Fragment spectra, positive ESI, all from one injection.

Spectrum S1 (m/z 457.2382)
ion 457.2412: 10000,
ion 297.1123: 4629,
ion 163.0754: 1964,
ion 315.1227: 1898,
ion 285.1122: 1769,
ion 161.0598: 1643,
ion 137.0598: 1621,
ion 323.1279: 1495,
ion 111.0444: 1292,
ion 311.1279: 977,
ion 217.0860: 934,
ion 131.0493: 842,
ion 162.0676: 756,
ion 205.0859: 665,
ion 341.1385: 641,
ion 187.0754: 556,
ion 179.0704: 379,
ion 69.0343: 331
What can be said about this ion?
Ion formula probably C21H38NaO9+. A better scan would help confirm this. Observed at 4.5 min.

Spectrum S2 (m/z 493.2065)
ion 163.0755: 10000 = C10H11O2+,
ion 131.0493: 4365 = C9H7O+,
ion 137.0599: 4258 = C8H9O2+,
ion 85.0291: 3623 = C4H5O2+,
ion 193.0863: 3032 = C11H13O3+,
ion 297.1124: 2961 = C18H17O4+,
ion 217.0864: 2118 = C13H13O3+,
ion 71.0499: 2069 = C4H7O+,
ion 175.0754: 2003 = C11H11O2+,
ion 161.0600: 1758 = C10H9O2+,
ion 111.0444: 1406 = C6H7O2+,
ion 151.0754: 1230 = C9H11O2+,
ion 285.1122: 1226 = C17H17O4+,
ion 162.0681: 1198 = C10H10O2+•,
ion 317.1388: 1129 = C18H21O5+,
ion 199.0758: 1126 = C13H11O2+,
ion 147.0440: 1119 = C9H7O2+,
ion 205.0860: 1075 = C12H13O3+
Identity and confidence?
Ion C25H33O10+, likely [M+H]+ of C25H32O10; structure open. Observed at 4.5 min.

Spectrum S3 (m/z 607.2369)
ion 607.2364: 10000 = C28H40NaO13+ (precursor),
ion 445.1834: 1693 = C22H30NaO8+,
ion 379.1363: 1201 = C17H24NaO8+,
ion 395.1304: 662 = C17H24NaO9+,
ion 234.0863: 514 = C11H15NaO4+•,
ion 365.1212: 352 = C16H22NaO8+,
ion 233.0783: 246 = C11H14NaO4+,
ion 577.2251: 221 = C27H38NaO12+ (CH2O lost),
ion 189.0525: 176 = C9H10NaO3+,
ion 211.7881: 139,
ion 416.8754: 125,
ion 395.0837: 105 = C14H19O13+,
ion 60.0644: 99,
ion 55.9237: 81
Best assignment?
[M+Na]+ of C28H40O13; a weak lead is COc1cc(CCCO)cc(OC)c1OC(CO)Cc1cc(OC)c(OC2OC(CO)C(O)C(O)C2O)c(OC)c1 or something close to it. Class: Lignan glycosides. Observed at 4.6 min.
Ranked candidates for C28H40O13 [M+Na]+: 52% COc1cc(CCCO)cc(OC)c1OC(CO)Cc1cc(OC)c(OC2OC(CO)C(O)C(O)C2O)c(OC)c1; 48% other

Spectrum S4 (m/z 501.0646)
ion 325.0320: 10000 = C15H10NaO7+,
ion 501.0644: 2346 = C21H18NaO13+ (precursor),
ion 199.0218: 1642 = C6H8NaO6+
What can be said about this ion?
Likely Quercetin-3-O-glucuronide, O=C(O)C1OC(Oc2c(-c3ccc(O)c(O)c3)oc3cc(O)cc(O)c3c2=O)C(O)C(O)C1O or a close isomer (C21H18O13, [M+Na]+). Class: Flavonoids. Observed at 4.7 min.
Ranked candidates for C21H18O13 [M+Na]+: 84% Quercetin-3-O-glucuronide, O=C(O)C1OC(Oc2c(-c3ccc(O)c(O)c3)oc3cc(O)cc(O)c3c2=O)C(O)C(O)C1O; 16% other

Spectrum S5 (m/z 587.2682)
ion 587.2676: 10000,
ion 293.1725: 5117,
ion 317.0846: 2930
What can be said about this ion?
Formula candidates: C27H48NaO8S2+ 0.60. If right, neutral C27H48O8S2, [M+Na]+. Observed at 4.8 min.

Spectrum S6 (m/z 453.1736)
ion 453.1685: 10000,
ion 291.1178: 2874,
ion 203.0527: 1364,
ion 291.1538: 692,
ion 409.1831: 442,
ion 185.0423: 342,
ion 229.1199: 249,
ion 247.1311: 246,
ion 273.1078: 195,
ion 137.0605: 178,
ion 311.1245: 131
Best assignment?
Mass differences fit CO2 to 409.1831. Low-mass fragments fit 137.0605 C8H9O2+. Observed at 4.8 min.

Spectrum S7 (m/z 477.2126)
ion 137.0599: 10000 = C8H9O2+,
ion 367.1544: 3000 = C22H23O5+,
ion 175.0756: 2996 = C11H11O2+,
ion 195.1017: 2837 = C11H15O3+,
ion 151.0755: 2812 = C9H11O2+,
ion 85.0290: 2479 = C4H5O2+,
ion 71.0499: 1709 = C4H7O+,
ion 189.0912: 1519 = C12H13O2+,
ion 287.1284: 1497 = C17H19O4+,
ion 177.0549: 1168 = C10H9O3+,
ion 311.1277: 1069 = C19H19O4+,
ion 163.0753: 1049 = C10H11O2+,
ion 313.1438: 1021 = C19H21O4+,
ion 343.1544: 996 = C20H23O5+,
ion 203.1067: 983 = C13H15O2+,
ion 335.1274: 963,
ion 355.1542: 893 = C21H23O5+,
ion 337.1444: 826
Which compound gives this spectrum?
Ion C25H33O9+, likely [M+H]+ of C25H32O9; structure open. Observed at 4.8 min.

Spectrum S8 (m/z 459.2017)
ion 137.0599: 10000 = C8H9O2+,
ion 195.1018: 2903 = C11H15O3+,
ion 367.1537: 1804 = C22H23O5+ (C3H8O3 lost),
ion 175.0753: 1761 = C11H11O2+,
ion 355.1546: 1610 = C21H23O5+,
ion 261.1125: 1553 = C15H17O4+,
ion 459.2036: 1272 = C25H31O8+ (precursor),
ion 219.1015: 1124 = C13H15O3+,
ion 151.0755: 994 = C9H11O2+,
ion 311.1280: 948 = C19H19O4+,
ion 177.0550: 925 = C10H9O3+,
ion 189.0912: 861 = C12H13O2+,
ion 177.0902: 821,
ion 191.0705: 794 = C11H11O3+,
ion 337.1440: 788 = C21H21O4+,
ion 201.0919: 781 = C13H13O2+,
ion 217.0866: 778 = C13H13O3+,
ion 343.1537: 778 = C20H23O5+
Annotation?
Ion formula probably C25H31O8+. Observed at 4.8 min.

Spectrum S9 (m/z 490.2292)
ion 85.0290: 10000 = C4H5O2+,
ion 129.0549: 7148 = C6H9O3+,
ion 71.0499: 5269 = C4H7O+,
ion 147.0653: 2935 = C6H11O4+,
ion 165.0913: 1333 = C10H13O2+,
ion 164.0918: 782 = C6H14NO4+,
ion 127.0388: 416 = C6H7O3+,
ion 75.0448: 408 = C3H7O2+,
ion 83.0499: 401 = C5H7O+
Which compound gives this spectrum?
[M+NH4]+ of C22H32O11; a weak lead is Eugenol rutinoside, C=CCc1ccc(OC2OC(COC3OC(C)C(O)C(O)C3O)C(O)C(O)C2O)c(OC)c1 or something close to it. Observed at 4.8 min.
Ranked candidates for C22H32O11 [M+NH4]+: 35% Eugenol rutinoside, C=CCc1ccc(OC2OC(COC3OC(C)C(O)C(O)C3O)C(O)C(O)C2O)c(OC)c1; 65% other

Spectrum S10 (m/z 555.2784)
ion 393.2249: 10000 = C20H34NaO6+,
ion 555.2784: 7329 = C26H44NaO11+ (precursor),
ion 137.0599: 1348 = C8H9O2+,
ion 138.0633: 480
Which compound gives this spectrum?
Ion C26H44NaO11+, likely [M+Na]+ of C26H44O11; structure open. Another ion of the same compound would help confirm this. Observed at 4.9 min.

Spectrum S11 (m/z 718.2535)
ion 209.0812: 10000 = C11H13O4+,
ion 191.0705: 8804 = C11H11O3+,
ion 151.0391: 5264 = C8H7O3+,
ion 387.1447: 4094 = C21H23O7+,
ion 181.0860: 2351 = C10H13O3+,
ion 219.1014: 2197 = C13H15O3+,
ion 177.0548: 1848 = C10H9O3+,
ion 137.0598: 1837 = C8H9O2+,
ion 263.0919: 1803 = C14H15O5+,
ion 181.0495: 1451 = C9H9O4+,
ion 223.0418: 1334,
ion 153.0911: 1026 = C9H13O2+,
ion 149.0607: 1010 = C9H9O2+,
ion 355.1183: 952 = C20H19O6+,
ion 167.0716: 865,
ion 121.0653: 786 = C8H9O+,
ion 327.1195: 776 = C17H20NaO5+,
ion 432.8660: 710
Annotation?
Ion formula probably C29H45NNaO18+. Another ion of the same compound would help confirm this. Observed at 4.9 min.

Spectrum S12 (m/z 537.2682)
ion 375.2143: 10000 = C20H32NaO5+,
ion 537.2682: 9883 = C26H42NaO10+ (precursor),
ion 357.2047: 1378 = C20H30NaO4+,
ion 137.0602: 474 = C8H9O2+,
ion 203.0522: 451 = C6H12NaO6+,
ion 519.2621: 450,
ion 205.0843: 407 = C10H14NaO3+
Annotation?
Ion C26H42NaO10+, likely [M+Na]+ of C26H42O10; structure open. Class: Prenol lipids. Observed at 5.0 min.

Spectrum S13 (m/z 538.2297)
ion 341.1385: 10000 = C20H21O5+,
ion 137.0599: 8545 = C8H9O2+,
ion 359.1490: 4866 = C20H23O6+,
ion 323.1280: 2935,
ion 291.1017: 1589 = C19H15O3+,
ion 163.0756: 1295 = C10H11O2+,
ion 85.0291: 950 = C4H5O2+,
ion 223.0959: 734 = C12H15O4+,
ion 305.1179: 550,
ion 145.0495: 470 = C6H9O4+
Identity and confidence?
[M+NH4]+ of C26H32O11; a weak lead is Matairesinoside, COc1cc(CC2COC(=O)C2Cc2ccc(OC3OC(CO)C(O)C(O)C3O)c(OC)c2)ccc1O or something close to it. Class: Lignan glycosides. Observed at 5.0 min.
Ranked candidates for C26H32O11 [M+NH4]+: 53% Matairesinoside, COc1cc(CC2COC(=O)C2Cc2ccc(OC3OC(CO)C(O)C(O)C3O)c(OC)c2)ccc1O; 8% Styraxlignolide d, COc1cc(CC2C(=O)OCC2Cc2ccc(OC3OC(CO)C(O)C(O)C3O)c(OC)c2)ccc1O; 39% other

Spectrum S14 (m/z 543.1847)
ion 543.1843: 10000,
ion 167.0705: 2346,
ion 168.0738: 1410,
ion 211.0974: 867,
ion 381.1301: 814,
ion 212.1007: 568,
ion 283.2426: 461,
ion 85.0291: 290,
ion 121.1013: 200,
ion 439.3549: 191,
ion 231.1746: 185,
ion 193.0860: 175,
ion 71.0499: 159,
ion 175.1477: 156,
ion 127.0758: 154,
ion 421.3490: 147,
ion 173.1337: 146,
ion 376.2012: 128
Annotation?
Low-mass fragments fit 127.0758 C7H11O2+, 121.1013 C9H13+, 85.0291 C4H5O2+, 71.0499 C4H7O+. Observed at 5.0 min.

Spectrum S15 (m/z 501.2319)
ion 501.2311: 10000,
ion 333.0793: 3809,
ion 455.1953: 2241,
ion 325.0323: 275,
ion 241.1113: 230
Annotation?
Ion formula probably C24H37O11+. A better scan would help confirm this. Observed at 5.0 min.

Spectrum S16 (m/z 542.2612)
ion 167.0704: 10000 = C9H11O3+,
ion 211.0967: 4014 = C11H15O4+,
ion 193.0860: 956 = C11H13O3+,
ion 85.0289: 857 = C4H5O2+,
ion 71.0498: 459 = C4H7O+,
ion 129.0552: 432 = C6H9O3+
What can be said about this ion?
Ion formula probably C26H40NO11+. A better scan would help confirm this. Observed at 5.0 min.
Ranked candidates for C26H36O11 [M+NH4]+: 12% CC1=CC(=O)CC(C)(C)C1CCC(C)OC1OC(COC(=O)c2cc(O)c(O)c(O)c2)C(O)C(O)C1O; 88% other

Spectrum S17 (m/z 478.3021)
ion 253.1799: 10000 = C15H25O3+,
ion 235.1694: 6255 = C15H23O2+,
ion 217.1589: 2209 = C15H21O+,
ion 303.0508: 1675,
ion 147.1171: 1405 = C11H15+,
ion 111.0809: 1069 = C7H11O+,
ion 334.3970: 995,
ion 107.0861: 897 = C8H11+,
ion 460.1518: 822,
ion 189.1634: 782 = C14H21+,
ion 153.1280: 731 = C10H17O+,
ion 125.0960: 633 = C8H13O+,
ion 71.0502: 598,
ion 342.0295: 594,
ion 215.8861: 576,
ion 93.0066: 521,
ion 267.0693: 508,
ion 153.8908: 493
Best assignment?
Ion C23H44NO9+, likely [M+NH4]+ of C23H40O9; structure open. A better scan would help confirm this. Observed at 5.1 min.

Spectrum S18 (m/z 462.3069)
ion 167.1433: 10000 = C11H19O+,
ion 219.1746: 8955 = C15H23O+,
ion 143.1069: 6016 = C8H15O2+,
ion 133.1014: 4163 = C10H13+,
ion 237.1851: 2379 = C15H25O2+,
ion 125.0963: 1940 = C8H13O+,
ion 149.1327: 1659 = C11H17+,
ion 201.1640: 1433 = C15H21+,
ion 71.0499: 911 = C4H7O+,
ion 147.1169: 826 = C11H15+,
ion 159.1169: 776 = C12H15+,
ion 145.1015: 754 = C11H13+,
ion 95.0861: 622 = C7H11+,
ion 127.1122: 597 = C8H15O+,
ion 169.1225: 596 = C10H17O2+,
ion 109.1017: 526 = C8H13+,
ion 121.1015: 500 = C9H13+,
ion 151.1118: 482 = C10H15O+
Which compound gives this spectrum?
Ion C23H44NO8+, likely [M+NH4]+ of C23H40O8; structure open. Observed at 5.1 min.

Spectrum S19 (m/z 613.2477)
ion 451.1941: 10000 = C21H32NaO9+,
ion 289.1413: 6182 = C15H22NaO4+,
ion 613.2473: 4871 = C27H42NaO14+ (precursor)
What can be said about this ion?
Ion C27H42NaO14+, likely [M+Na]+ of C27H42O14; structure open. Observed at 5.1 min.

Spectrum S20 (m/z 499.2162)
ion 499.2152: 10000 = C22H36NaO11+ (precursor),
ion 337.1630: 2141 = C16H26NaO6+,
ion 163.0392: 1390 = C9H7O3+,
ion 301.2169: 1035 = C20H29O2+,
ion 109.1016: 640 = C8H13+,
ion 143.1069: 439 = C8H15O2+,
ion 437.2155: 381 = C21H34NaO8+ (CH2O3 lost),
ion 219.1749: 306 = C15H23O+,
ion 191.1428: 285 = C13H19O+,
ion 319.0819: 273,
ion 347.0940: 270 = C12H20NaO10+,
ion 273.2216: 262 = C19H29O+,
ion 159.1158: 231,
ion 329.0886: 224 = C14H17O9+,
ion 283.2058: 220 = C20H27O+,
ion 133.1015: 218 = C10H13+,
ion 171.1173: 218 = C13H15+,
ion 121.1016: 216 = C9H13+
Best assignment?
Ion formula probably C22H36NaO11+. A better scan would help confirm this. Observed at 5.2 min.

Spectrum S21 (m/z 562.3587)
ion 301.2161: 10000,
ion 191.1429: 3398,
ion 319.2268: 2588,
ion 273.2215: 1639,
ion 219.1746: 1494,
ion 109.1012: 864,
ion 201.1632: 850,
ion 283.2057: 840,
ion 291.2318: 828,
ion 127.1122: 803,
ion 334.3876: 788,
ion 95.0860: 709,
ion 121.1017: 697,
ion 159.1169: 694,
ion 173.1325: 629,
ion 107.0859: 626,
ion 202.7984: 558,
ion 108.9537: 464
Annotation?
Formula candidates: C28H52NO10+ 0.50. If right, neutral C28H48O10, [M+NH4]+. Assuming C28H52NO10+: peaks explained: 301.2161 C20H29O2+, 291.2318 C19H31O2+, 283.2057 C20H27O+, 273.2215 C19H29O+, 219.1746 C15H23O+, 201.1632 C15H21+, 191.1429 C13H19O+, 173.1325 C13H17+, 159.1169 C12H15+, 127.1122 C8H15O+, 121.1017 C9H13+, 109.1012 C8H13+, 107.0859 C8H11+, 95.0860 C7H11+. Observed at 5.2 min.

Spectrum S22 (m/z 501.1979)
ion 167.0705: 10000 = C9H11O3+,
ion 145.0861: 7207 = C7H13O3+,
ion 149.0599: 1498 = C9H9O2+,
ion 455.1964: 1001,
ion 127.0756: 728 = C7H11O2+,
ion 121.0288: 675 = C7H5O2+,
ion 131.0704: 551 = C6H11O3+,
ion 73.0292: 539 = C3H5O2+,
ion 95.0496: 497 = C6H7O+,
ion 71.0499: 411 = C4H7O+
What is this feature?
Ion formula probably C23H33O12+. Observed at 5.2 min.

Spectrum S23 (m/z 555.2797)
ion 555.2785: 10000 = C26H44NaO11+ (precursor),
ion 393.2251: 6357 = C20H34NaO6+,
ion 334.4146: 544,
ion 335.0944: 436 = C11H20NaO10+,
ion 225.1103: 266 = C10H18NaO4+
Which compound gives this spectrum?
Ion C26H44NaO11+, likely [M+Na]+ of C26H44O11; structure open. A better scan would help confirm this. Observed at 5.2 min.

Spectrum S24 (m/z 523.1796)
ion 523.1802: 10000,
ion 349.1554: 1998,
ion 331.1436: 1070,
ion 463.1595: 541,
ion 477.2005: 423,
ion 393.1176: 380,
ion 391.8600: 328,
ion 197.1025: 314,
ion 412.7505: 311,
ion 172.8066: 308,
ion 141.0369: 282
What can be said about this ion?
Ion formula probably C23H32NaO12+. A better scan would help confirm this. Observed at 5.2 min.

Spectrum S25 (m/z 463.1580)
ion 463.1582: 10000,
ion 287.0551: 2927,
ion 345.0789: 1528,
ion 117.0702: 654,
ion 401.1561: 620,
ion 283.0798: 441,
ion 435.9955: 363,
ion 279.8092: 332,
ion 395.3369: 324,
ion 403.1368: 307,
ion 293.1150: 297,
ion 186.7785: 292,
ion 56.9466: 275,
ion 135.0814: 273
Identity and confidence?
Ion formula probably C21H28NaO10+. Observed at 5.2 min.

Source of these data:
Source: Betula populifolia
Mass spectrometer: Orbitrap Fusion
Setting: botanical garden, adult live plants
Material: flower
Dataset: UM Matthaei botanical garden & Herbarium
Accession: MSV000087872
